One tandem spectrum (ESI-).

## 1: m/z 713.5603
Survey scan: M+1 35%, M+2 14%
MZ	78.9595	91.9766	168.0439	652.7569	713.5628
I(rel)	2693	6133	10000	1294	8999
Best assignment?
Probably SM 35:2;O2, C40H79N2O6P, as [M-H]-. Retention 527 s. Collision energy 27.5.
Peaks: 713.5628 C40H78N2O6P- precursor; 168.0439 C4H11NO4P-; 78.9595 O3P-

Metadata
Mass spectrometer: Thermo Q Exactive Orbitrap
Run type: pooled QC
Sample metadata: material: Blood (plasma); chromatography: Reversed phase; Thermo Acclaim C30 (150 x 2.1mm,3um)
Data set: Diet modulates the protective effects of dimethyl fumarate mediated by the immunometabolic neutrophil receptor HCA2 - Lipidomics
